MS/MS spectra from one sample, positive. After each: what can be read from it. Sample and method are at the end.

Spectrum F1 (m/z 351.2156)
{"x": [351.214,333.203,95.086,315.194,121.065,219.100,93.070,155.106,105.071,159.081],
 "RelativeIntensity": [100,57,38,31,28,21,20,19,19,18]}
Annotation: Mass differences fit 2 H2O to 315.194. By mass alone: 121.065 C8H9O+, 105.071 C8H9+, 95.086 C7H11+, 93.070 C7H9+. Formula candidates: C18H32NaO5+ (score 0.10, explains 100%). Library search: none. Elutes at 273 s.

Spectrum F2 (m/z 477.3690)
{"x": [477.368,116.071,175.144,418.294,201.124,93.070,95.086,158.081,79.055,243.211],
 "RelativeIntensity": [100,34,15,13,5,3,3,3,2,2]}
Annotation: Ion formula probably C28H49N2O4+. Elutes at 292 s.
Fragment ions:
  79.055: C6H7+
  93.070: C7H9+
  95.086: C7H11+
  116.071: C5H10NO2+
  158.081: C7H12NO3+
  175.144: C8H19N2O2+
  201.124: C9H17N2O3+
  243.211: C18H27+
  418.294: C25H40NO4+ (C3H9N lost)
  477.368: precursor

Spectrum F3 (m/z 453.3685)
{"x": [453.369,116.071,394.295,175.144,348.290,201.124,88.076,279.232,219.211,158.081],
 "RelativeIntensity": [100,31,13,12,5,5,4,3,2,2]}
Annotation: Ion formula probably C26H49N2O4+. Elutes at 289 s.
Fragment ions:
  88.076: C4H10NO+
  116.071: C5H10NO2+
  158.081: C7H12NO3+
  175.144: C8H19N2O2+
  201.124: C9H17N2O3+
  219.211: C16H27+
  279.232: C18H31O2+
  348.290: C22H38NO2+
  394.295: C23H40NO4+ (C3H9N lost)
  453.369: precursor

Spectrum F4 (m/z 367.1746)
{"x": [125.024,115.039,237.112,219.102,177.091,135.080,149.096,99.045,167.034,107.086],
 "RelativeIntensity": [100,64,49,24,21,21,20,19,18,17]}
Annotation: Ion formula probably C19H27O7+. Elutes at 270 s.
Fragment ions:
  99.045: C5H7O2+
  107.086: C8H11+
  115.039: C5H7O3+
  125.024: C6H5O3+
  135.080: C9H11O+
  149.096: C10H13O+
  167.034: C8H7O4+
  177.091: C11H13O2+
  219.102: C13H15O3+
  237.112: C13H17O4+

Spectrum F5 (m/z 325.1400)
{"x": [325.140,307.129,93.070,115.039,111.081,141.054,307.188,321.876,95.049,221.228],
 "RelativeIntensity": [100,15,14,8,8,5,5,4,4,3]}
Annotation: Mass differences fit H2O to 307.129. Formula candidates: C15H21N2O6+ (score 0.56, explains 56%). Top candidate: [M+H]+ of C15H20N2O6. If C15H21N2O6+: fragments: 307.129 C15H19N2O5+, 141.054 C7H9O3+, 115.039 C5H7O3+, 111.081 C7H11O+, 95.049 C6H7O+, 93.070 C7H9+. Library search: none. Elutes at 259 s.

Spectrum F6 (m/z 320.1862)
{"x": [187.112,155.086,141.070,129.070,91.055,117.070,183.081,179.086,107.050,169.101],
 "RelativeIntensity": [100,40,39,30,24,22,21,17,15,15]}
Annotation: Ion formula probably C18H26NO4+. Elutes at 285 s.
Fragment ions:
  91.055: C7H7+
  107.050: C7H7O+
  117.070: C9H9+
  129.070: C10H9+
  141.070: C11H9+
  155.086: C12H11+
  169.101: C13H13+
  187.112: C13H15O+

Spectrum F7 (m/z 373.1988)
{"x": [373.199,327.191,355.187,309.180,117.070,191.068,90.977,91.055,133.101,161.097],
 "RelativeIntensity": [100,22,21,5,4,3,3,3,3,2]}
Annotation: Ion formula C20H30NaO5+; adduct and structure open. Elutes at 274 s.
Fragment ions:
  91.055: C7H7+
  117.070: C9H9+
  133.101: C10H13+
  161.097: C11H13O+
  191.068: C9H12NaO3+
  355.187: C20H28NaO4+ (H2O lost)
  373.199: precursor

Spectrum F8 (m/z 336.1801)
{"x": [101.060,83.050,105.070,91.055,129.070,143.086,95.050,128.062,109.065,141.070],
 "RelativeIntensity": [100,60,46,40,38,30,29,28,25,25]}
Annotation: Ion C18H26NO5+, likely [M+NH4]+ of C18H22O5; structure open. Elutes at 263 s.
Fragment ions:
  83.050: C5H7O+
  91.055: C7H7+
  95.050: C6H7O+
  101.060: C5H9O2+
  105.070: C8H9+
  109.065: C7H9O+
  128.062: C10H8+•
  129.070: C10H9+
  141.070: C11H9+
  143.086: C11H11+

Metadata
Sample origin: Stachytarpheta cayennensis
Instrument: Q Exactive
Preparation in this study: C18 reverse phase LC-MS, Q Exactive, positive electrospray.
Material: plant
Method: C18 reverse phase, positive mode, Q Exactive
Latitude and longitude as deposited: 21.64 N, 158.07 W
Extract: methanol-water (4:1)
Data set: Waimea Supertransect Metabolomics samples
